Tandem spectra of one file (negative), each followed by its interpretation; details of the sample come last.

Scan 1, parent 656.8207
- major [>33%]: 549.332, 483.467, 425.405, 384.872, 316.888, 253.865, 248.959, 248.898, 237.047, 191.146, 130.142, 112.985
Likely inorganic or metal-containing ion. This scan alone may not settle the call. The spectrum may be mixed. Observed at 1.4 min. CE 35.

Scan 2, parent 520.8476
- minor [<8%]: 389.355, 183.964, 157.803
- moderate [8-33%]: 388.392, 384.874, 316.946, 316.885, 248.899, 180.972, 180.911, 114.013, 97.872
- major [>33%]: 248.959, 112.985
Likely inorganic or metal-containing ion. The spectrum may be mixed. Observed at 1.5 min. CE 35.

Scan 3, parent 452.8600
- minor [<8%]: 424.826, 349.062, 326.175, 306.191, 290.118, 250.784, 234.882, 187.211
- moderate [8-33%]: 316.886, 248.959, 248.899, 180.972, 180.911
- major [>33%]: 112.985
Likely inorganic or metal-containing ion. The spectrum may be mixed. Observed at 1.5 min. CE 35.

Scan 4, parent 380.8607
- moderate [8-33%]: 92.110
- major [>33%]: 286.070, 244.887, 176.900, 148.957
Likely inorganic or metal-containing ion. The spectrum may be mixed. Observed at 1.4 min. CE 35.

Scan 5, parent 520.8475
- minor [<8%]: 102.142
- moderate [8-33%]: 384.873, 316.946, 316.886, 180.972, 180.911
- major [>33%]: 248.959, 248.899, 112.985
Likely inorganic or metal-containing ion. The spectrum may be mixed. Observed at 1.4 min. CE 35.

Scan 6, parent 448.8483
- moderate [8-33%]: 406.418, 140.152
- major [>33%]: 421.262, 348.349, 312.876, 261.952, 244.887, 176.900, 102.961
Likely inorganic or metal-containing ion. The spectrum may be mixed. Observed at 1.4 min. CE 35.

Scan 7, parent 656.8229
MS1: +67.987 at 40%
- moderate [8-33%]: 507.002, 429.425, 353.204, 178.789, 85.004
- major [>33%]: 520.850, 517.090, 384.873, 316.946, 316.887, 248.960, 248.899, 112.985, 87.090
Likely inorganic or metal-containing ion. Observed at 1.3 min. CE 35.

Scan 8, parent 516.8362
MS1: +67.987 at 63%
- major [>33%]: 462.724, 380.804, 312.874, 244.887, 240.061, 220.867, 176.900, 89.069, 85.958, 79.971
Likely inorganic or metal-containing ion. Observed at 1.5 min. CE 35.

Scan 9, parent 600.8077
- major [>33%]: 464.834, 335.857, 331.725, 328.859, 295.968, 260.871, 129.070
Likely inorganic or metal-containing ion. The spectrum may be mixed. Observed at 1.3 min. CE 35.

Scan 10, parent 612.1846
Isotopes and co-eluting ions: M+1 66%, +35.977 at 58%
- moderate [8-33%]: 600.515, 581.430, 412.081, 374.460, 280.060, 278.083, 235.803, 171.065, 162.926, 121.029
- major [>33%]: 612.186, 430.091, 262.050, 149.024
Tentative formulas, best first: C34H30NO10- (70% of fragment height). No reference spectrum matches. Observed at 1.7 min. CE 35.

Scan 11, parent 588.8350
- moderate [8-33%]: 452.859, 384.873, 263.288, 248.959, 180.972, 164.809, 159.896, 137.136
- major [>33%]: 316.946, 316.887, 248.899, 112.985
Likely inorganic or metal-containing ion. The spectrum may be mixed. Observed at 1.5 min. CE 35.

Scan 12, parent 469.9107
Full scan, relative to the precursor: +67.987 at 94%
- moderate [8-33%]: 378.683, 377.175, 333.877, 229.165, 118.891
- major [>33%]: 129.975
Likely inorganic or metal-containing ion. Observed at 1.4 min. CE 35.

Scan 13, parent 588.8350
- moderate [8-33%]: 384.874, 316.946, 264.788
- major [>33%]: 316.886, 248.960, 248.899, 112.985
Likely inorganic or metal-containing ion. The spectrum may be mixed. Observed at 1.4 min. CE 35.

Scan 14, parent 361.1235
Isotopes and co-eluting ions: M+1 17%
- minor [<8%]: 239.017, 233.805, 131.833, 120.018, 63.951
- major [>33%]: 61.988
Tentative formulas, best first: C14H21N2O9- (66% of fragment height). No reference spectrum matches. Observed at 1.4 min. CE 35.

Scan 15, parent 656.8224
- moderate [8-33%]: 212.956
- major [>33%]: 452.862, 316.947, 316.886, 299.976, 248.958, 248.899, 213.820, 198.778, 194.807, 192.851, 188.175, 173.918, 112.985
Likely inorganic or metal-containing ion. The spectrum may be mixed. Observed at 1.4 min. CE 35.

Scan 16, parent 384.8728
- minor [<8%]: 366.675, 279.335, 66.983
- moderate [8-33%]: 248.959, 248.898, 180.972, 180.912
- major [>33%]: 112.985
Likely inorganic or metal-containing ion. The spectrum may be mixed. Observed at 1.4 min. CE 35.

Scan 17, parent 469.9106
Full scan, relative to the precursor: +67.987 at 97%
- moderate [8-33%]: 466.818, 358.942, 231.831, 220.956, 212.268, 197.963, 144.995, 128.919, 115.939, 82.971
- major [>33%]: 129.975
Likely inorganic or metal-containing ion. Observed at 1.5 min. CE 35.

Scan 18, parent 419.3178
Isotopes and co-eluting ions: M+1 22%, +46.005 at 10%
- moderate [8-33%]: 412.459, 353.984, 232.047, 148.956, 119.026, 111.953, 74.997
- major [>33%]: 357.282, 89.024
Tentative formulas, best first: C26H43O4- (41% of fragment height). If right, neutral C26H44O4, [M-H]-. If C26H43O4-: fragment formulas: 357.282 C24H37O2-, 89.024 C3H5O3-. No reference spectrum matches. Observed at 1.5 min. CE 35.

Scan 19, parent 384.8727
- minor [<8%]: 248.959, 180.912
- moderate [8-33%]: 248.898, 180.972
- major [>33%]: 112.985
Likely inorganic or metal-containing ion. The spectrum may be mixed. Observed at 1.5 min. CE 35.

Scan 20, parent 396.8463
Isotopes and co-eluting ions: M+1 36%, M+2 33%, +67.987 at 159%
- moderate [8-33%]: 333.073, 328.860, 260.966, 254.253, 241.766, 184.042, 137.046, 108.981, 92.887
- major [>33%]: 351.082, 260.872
Likely inorganic or metal-containing ion. Observed at 1.4 min. CE 35.

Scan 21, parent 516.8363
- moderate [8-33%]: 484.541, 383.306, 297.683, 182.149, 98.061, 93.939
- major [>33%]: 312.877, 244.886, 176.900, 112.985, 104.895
Likely inorganic or metal-containing ion. The spectrum may be mixed. Observed at 1.4 min. CE 35.

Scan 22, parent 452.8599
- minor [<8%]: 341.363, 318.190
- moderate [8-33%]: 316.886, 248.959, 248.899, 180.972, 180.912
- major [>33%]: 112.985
Likely inorganic or metal-containing ion. The spectrum may be mixed. Observed at 1.4 min. CE 35.

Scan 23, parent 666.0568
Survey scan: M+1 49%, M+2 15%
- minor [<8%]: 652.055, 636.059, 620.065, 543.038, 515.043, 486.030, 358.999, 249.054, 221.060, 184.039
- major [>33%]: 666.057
No confident formula. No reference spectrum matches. Observed at 1.7 min. CE 35.

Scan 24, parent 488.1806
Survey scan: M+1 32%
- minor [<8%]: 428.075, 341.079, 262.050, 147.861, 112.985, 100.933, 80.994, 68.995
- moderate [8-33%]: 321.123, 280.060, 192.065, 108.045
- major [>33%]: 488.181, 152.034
Likely formula C27H27N3O6 ([M-H]-, ion C27H26N3O6-). Observed at 1.8 min. CE 35.
Peak formulas, by exact mass: m/z 488.181 C27H26N3O6- precursor; m/z 321.123 C19H17N2O3- (loss of C8H9NO3); m/z 280.060 C16H10NO4-; m/z 192.065 C10H10NO3-; m/z 152.034 C7H6NO3-; m/z 108.045 C6H6NO-

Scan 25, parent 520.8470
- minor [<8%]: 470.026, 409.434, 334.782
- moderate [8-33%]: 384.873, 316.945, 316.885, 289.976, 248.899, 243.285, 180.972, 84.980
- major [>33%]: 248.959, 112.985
Likely inorganic or metal-containing ion. The spectrum may be mixed. Observed at 1.3 min. CE 35.

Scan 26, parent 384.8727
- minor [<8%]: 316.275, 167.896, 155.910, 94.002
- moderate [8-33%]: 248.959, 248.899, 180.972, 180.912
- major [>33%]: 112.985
Likely inorganic or metal-containing ion. The spectrum may be mixed. Observed at 1.3 min. CE 35.

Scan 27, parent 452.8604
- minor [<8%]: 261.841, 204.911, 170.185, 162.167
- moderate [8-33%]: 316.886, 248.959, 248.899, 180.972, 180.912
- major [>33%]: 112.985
Likely inorganic or metal-containing ion. The spectrum may be mixed. Observed at 1.3 min. CE 35.

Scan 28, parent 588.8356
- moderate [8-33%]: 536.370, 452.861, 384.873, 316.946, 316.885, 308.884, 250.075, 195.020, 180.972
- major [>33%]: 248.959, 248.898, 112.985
Likely inorganic or metal-containing ion. The spectrum may be mixed. Observed at 1.4 min. CE 35.

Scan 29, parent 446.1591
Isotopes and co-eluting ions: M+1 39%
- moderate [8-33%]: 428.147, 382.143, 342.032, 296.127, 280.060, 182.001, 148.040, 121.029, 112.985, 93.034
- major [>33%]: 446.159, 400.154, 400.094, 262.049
Tentative composition C26H24NO6-. Observed at 1.7 min. CE 35.
Peak formulas, by exact mass: m/z 446.159 C26H24NO6- precursor; m/z 428.147 C26H22NO5- (loss of H2O); m/z 400.154 C25H22NO4- (loss of CH2O2); m/z 382.143 C25H20NO3- (loss of CH2O2 + H2O); m/z 296.127 C18H18NO3- (loss of C8H6O3); m/z 280.060 C16H10NO4- (loss of C10H14O2); m/z 148.040 C8H6NO2-; m/z 121.029 C7H5O2-; m/z 93.034 C6H5O-

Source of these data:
Species: Homo sapiens
MS platform: Obitrap ID-X Tribrid
Study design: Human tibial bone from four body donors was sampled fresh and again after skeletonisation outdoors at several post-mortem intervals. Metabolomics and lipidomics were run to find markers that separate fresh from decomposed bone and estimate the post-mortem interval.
This injection: decomposition stage: Skeletonised; material: tibial bone; method: HILIC, negative ESI, metabolomics; clinical group: deceased body donor; time: 219 days post-mortem
Study: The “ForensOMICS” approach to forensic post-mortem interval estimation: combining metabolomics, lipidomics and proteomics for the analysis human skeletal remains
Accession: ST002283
